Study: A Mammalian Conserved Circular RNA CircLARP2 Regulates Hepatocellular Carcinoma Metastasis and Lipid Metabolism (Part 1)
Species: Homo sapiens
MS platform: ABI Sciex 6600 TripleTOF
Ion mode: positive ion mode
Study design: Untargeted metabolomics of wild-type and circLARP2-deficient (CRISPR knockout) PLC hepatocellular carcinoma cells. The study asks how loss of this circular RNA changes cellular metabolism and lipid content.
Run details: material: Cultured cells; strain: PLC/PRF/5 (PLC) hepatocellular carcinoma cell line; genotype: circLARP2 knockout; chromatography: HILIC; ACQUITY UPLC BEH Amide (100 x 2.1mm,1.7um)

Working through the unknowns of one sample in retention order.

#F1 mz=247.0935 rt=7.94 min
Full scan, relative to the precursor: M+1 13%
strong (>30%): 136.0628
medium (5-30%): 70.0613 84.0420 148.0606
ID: Tentative composition C10H11N6O2+. (p = 0.69).
Peaks:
- m/z 148.0606 C6H6N5+ (loss of C4H5NO2)

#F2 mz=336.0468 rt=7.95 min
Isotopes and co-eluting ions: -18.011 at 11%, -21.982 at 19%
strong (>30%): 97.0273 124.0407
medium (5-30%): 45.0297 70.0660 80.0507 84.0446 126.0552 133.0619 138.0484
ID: Tentative composition C11H15NO9P+. (p = 0.83).
Peaks:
- m/z 70.0660 C4H8N+
- m/z 80.0507 C5H6N+
- m/z 84.0446 C4H6NO+
- m/z 97.0273 C5H5O2+
- m/z 126.0552 C6H8NO2+

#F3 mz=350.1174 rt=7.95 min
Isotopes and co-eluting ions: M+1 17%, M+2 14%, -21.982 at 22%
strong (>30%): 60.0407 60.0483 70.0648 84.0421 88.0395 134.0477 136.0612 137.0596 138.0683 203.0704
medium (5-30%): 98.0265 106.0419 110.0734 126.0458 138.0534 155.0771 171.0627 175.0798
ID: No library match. No formula scored well. Small ions: 88.0395 C3H6NO2+, 70.0648 C4H8N+. Possible markers: 70.0648 (proline immonium).

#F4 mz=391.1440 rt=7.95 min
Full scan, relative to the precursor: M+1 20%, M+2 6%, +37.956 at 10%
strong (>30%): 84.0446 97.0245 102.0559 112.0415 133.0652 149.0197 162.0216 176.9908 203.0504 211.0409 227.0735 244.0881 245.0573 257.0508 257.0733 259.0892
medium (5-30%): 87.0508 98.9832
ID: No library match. No formula scored well. Small ions: 102.0559 C4H8NO2+, 84.0446 C4H6NO+. Possible markers: 84.0446 (glutamate or glutamine fragment).

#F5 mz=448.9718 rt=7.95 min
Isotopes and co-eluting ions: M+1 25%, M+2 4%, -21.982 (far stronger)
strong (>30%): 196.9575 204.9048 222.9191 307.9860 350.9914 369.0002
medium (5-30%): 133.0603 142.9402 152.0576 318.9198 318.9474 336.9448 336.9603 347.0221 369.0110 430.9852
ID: Reads as inorganic or metal-containing ion. (p = 0.65)

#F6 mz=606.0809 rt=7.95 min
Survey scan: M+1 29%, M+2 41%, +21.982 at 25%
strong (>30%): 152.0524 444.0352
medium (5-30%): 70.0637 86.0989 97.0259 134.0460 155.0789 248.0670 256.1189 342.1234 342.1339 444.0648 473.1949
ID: Likely Guanosine diphosphate mannose, Nc1nc2c(ncn2C2OC(COP(=O)(O)OP(=O)(O)OC3OC(CO)C(O)C(O)C3O)C(O)C2O)c(=O)[nH]1 or a close isomer (C16H25N5O16P2, [M+H]+). Likely class: Purine nucleotides. This scan alone may not settle the call. (p = 0.77).
Peaks:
- m/z 70.0637 C4H8N+
Structure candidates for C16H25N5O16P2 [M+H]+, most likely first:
- 0.77 Guanosine diphosphate mannose, Nc1nc2c(ncn2C2OC(COP(=O)(O)OP(=O)(O)OC3OC(CO)C(O)C(O)C3O)C(O)C2O)c(=O)[nH]1
- 0.23 none of these

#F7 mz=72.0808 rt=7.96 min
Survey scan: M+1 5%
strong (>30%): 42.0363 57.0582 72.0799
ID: Tentative composition C4H10N+. This scan alone may not settle the call. Some main peaks are unassigned, so the spectrum may be mixed.

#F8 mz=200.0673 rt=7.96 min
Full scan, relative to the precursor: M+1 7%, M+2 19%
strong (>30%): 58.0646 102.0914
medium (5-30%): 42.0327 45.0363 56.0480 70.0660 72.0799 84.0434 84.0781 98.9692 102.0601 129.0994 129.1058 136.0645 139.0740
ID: Likely formula C5H14NO5P ([M+H]+, ion C5H15NO5P+). (p = 0.87).
Peaks:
- m/z 42.0327 C2H4N+ (loss of C3H11O5P)
- m/z 56.0480 C3H6N+ (loss of C2H9O5P)
- m/z 58.0646 C3H8N+ (loss of C2H7O5P)
- m/z 70.0660 C4H8N+ (loss of CH7O5P)
- m/z 72.0799 C4H10N+ (loss of CH5O5P)
- m/z 84.0434 C4H6NO+ (loss of CH9O4P)
- m/z 102.0914 C5H12NO+ (loss of H3PO4)
Structure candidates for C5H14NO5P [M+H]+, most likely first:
- 0.22 2-[2-hydroxyethyl(methyl)amino]ethyl dihydrogen phosphate, CN(CCO)CCOP(=O)(O)O (in silico)
- 0.78 none of these

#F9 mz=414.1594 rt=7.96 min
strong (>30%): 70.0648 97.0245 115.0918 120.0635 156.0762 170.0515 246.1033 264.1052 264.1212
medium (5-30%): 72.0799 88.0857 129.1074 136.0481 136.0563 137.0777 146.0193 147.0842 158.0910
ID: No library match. No formula scored well. Small ions: 88.0857 C3H10N3+, 72.0799 C4H10N+, 70.0648 C4H8N+. Possible markers: 70.0648 (proline immonium). The spectrum may be mixed.

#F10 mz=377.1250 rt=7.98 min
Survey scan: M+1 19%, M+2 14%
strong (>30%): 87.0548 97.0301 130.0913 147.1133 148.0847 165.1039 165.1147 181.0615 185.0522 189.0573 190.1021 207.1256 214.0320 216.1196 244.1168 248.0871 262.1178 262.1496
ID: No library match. No formula scored well. Small ions: 87.0548 C3H7N2O+.

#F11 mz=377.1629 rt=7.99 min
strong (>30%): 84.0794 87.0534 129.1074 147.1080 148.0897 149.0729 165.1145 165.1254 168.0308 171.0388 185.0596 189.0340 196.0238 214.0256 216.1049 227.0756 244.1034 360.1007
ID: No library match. No formula scored well. Small ions: 171.0388 C6H7N2O4+, 84.0794 C5H10N+. Possible markers: 84.0794 (lysine or pipecolate immonium). The spectrum may be mixed.

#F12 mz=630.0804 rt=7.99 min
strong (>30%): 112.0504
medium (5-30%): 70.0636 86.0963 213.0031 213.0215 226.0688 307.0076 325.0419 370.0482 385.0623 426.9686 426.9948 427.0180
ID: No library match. No formula scored well. Small ions: 86.0963 C5H12N+, 70.0636 C4H8N+.

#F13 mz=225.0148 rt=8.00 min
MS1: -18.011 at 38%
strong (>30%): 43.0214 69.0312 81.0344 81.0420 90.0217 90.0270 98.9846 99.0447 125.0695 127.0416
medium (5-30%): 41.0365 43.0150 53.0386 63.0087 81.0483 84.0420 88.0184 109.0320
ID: Tentative composition C6H10O7P+. Another ion of the same compound would help confirm this. Some main peaks are unassigned, so the spectrum may be mixed.

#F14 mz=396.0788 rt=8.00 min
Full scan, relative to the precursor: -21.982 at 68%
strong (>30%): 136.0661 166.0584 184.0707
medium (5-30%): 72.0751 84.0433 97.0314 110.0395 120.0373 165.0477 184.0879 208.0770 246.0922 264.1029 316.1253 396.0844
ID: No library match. No formula scored well.

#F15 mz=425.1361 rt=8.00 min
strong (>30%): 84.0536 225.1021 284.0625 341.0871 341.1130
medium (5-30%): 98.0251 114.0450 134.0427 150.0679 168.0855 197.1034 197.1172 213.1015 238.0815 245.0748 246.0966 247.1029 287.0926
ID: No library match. No formula scored well. Small ions: 98.0251 C4H4NO2+. The spectrum may be mixed.

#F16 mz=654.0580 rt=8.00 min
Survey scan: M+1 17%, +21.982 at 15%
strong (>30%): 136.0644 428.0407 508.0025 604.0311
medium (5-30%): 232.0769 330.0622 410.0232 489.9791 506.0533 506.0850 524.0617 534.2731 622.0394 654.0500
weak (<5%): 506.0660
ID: Likely formula C16H26N5O17P3 ([M+H]+, ion C16H27N5O17P3+). Likely class: Purine nucleotides. (p = 0.87).
Peaks:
- m/z 508.0025 C10H17N5O13P3+ (loss of C6H10O4)
- m/z 622.0394 C15H23N5O16P3+ (loss of CH4O)
Structure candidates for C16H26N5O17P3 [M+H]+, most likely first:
- 0.09 COC1OC(COP(=O)(O)OP(=O)(O)OCC2OC(n3cnc4c(N)ncnc43)C(OP(=O)(O)O)C2O)C(O)C1O (in silico)
- 0.05 CC1OC(OP(=O)(O)OP(=O)(O)OCC2OC(n3cnc4c(N)ncnc43)C(O)C2OP(=O)(O)O)C(O)C(O)C1O (in silico)
- 0.05 CC1OC(OP(=O)(O)OP(=O)(O)OCC2OC(n3cnc4c(N)ncnc43)C(OP(=O)(O)O)C2O)C(O)C(O)C1O (in silico)
- 0.81 none of these

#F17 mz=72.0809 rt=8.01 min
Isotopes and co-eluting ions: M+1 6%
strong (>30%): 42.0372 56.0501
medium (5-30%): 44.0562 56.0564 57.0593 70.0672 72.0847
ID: Tentative composition C4H10N+. This scan alone may not settle the call. Some main peaks are unassigned, so the spectrum may be mixed.

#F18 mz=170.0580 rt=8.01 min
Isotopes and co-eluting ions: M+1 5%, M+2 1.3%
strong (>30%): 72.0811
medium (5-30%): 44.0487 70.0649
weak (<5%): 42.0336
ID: Likely Demanyl phosphate, CN(C)CCOP(=O)(O)O (C4H12NO4P, [M+H]+). Likely class: Organic phosphoric acids and derivatives. (p = 0.79).
Peaks:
- m/z 42.0336 C2H4N+ (loss of C2H9O4P)
- m/z 44.0487 C2H6N+ (loss of C2H7O4P)
- m/z 70.0649 C4H8N+ (loss of H5O4P)
- m/z 72.0811 C4H10N+ (*CCN(C)C)
Structure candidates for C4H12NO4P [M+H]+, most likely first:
- 0.79 Demanyl phosphate, CN(C)CCOP(=O)(O)O
- 0.21 none of these

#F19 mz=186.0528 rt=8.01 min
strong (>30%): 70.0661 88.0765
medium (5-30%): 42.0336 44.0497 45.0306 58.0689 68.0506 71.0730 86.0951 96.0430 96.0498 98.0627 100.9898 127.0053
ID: [M+H]+ of C4H12NO5P; best candidate, uncertain: 2-(2-hydroxyethylamino)ethyl dihydrogen phosphate, O=P(O)(O)OCCNCCO. Likely class: Organic phosphoric acids and derivatives. (p = 0.52) The spectrum may be mixed.
Peaks:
- m/z 42.0336 C2H4N+ (loss of C2H9O5P)
- m/z 44.0497 C2H6N+ (loss of C2H7O5P)
- m/z 68.0506 C4H6N+ (loss of H7O5P)
- m/z 70.0661 C4H8N+ (loss of H5O5P)
- m/z 88.0765 C4H10NO+ (loss of H3PO4)
Structure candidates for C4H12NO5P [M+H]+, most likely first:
- 0.52 2-(2-hydroxyethylamino)ethyl dihydrogen phosphate, O=P(O)(O)OCCNCCO
- 0.48 none of these

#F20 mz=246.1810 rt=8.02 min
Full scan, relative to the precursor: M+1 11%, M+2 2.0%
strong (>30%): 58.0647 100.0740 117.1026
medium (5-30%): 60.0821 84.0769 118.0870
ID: Tentative composition C11H24N3O3+. Another ion of the same compound would help confirm this. (p = 0.81).
Peaks:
- m/z 58.0647 C3H8N+ (loss of C8H16N2O3)
- m/z 60.0821 C3H10N+ (loss of C8H14N2O3)
- m/z 117.1026 C5H13N2O+ (loss of C6H11NO2)
- m/z 118.0870 C5H12NO2+ (loss of C6H12N2O)

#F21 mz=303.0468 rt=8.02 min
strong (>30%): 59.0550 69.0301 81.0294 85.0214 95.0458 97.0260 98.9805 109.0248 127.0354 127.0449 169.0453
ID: Tentative composition C8H16O10P+. Some main peaks are unassigned, so the spectrum may be mixed.

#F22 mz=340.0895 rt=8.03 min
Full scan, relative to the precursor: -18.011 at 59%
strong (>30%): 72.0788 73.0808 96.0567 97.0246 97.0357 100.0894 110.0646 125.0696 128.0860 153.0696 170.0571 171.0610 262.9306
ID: Tentative composition C11H18NO11+. Another ion of the same compound would help confirm this. Some main peaks are unassigned, so the spectrum may be mixed.

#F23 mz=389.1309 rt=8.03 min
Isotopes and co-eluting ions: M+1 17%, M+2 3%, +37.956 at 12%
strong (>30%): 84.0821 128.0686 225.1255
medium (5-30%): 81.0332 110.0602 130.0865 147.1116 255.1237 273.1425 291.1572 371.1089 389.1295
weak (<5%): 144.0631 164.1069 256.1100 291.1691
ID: Likely formula C12H25N2O10P ([M+H]+, ion C12H26N2O10P+). (p = 0.79).
Peaks:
- m/z 81.0332 C5H5O+
- m/z 84.0821 C5H10N+
- m/z 110.0602 C6H8NO+
- m/z 130.0865 C6H12NO2+
- m/z 147.1116 C6H15N2O2+
- m/z 164.1069 C10H14NO+
- m/z 225.1255 C9H22O4P+ (loss of C3H4N2O6)
- m/z 291.1572 C12H23N2O6+ (loss of H3PO4)
- m/z 389.1295 C12H26N2O10P+ (precursor)
Structure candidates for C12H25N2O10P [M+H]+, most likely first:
- 0.30 Fructoselysine 6-phosphate, NC(CCCCNCC(=O)C(O)C(O)C(O)COP(=O)(O)O)C(=O)O
- 0.05 NC(CCCCNCC(=O)C(OP(=O)(O)O)C(O)C(O)CO)C(=O)O (in silico)
- 0.04 NCCCCC(NCC(=O)C(OP(=O)(O)O)C(O)C(O)CO)C(=O)O
- 0.61 none of these

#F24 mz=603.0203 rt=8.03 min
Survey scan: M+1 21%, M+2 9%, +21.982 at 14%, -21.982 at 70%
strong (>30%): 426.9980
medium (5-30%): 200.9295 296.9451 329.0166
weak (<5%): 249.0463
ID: Tentative composition C15H22N2NaO18P2+. Another ion of the same compound would help confirm this.

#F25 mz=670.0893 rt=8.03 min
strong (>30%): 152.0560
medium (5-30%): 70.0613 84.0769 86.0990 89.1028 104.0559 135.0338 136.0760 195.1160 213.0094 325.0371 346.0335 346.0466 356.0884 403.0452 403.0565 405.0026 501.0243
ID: Tentative composition C19H26N7O16P2+. (p = 0.69) The spectrum may be mixed.
Structure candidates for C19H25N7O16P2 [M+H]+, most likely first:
- 0.29 Nc1nc2c(ncn2C2OC(CO)C(OP(=O)(O)OCC3OC(n4ccc(=O)[nH]c4=O)C(O)C3OP(=O)(O)O)C2O)c(=O)[nH]1
- 0.06 Nc1nc2c(ncn2C2OC(COP(=O)(O)O)C(OP(=O)(O)OCC3OC(n4ccc(=O)[nH]c4=O)C(O)C3O)C2O)c(=O)[nH]1
- 0.04 Nc1nc2c(ncn2C2OC(COP(=O)(O)OP(=O)(O)OCC3OC(n4ccc(=O)[nH]c4=O)C(O)C3O)C(O)C2O)c(=O)[nH]1
- 0.04 Nc1nc2c(ncn2C2OC(COP(=O)(OCC3OC(n4ccc(=O)[nH]c4=O)C(O)C3O)OP(=O)(O)O)C(O)C2O)c(=O)[nH]1
- 0.57 none of these
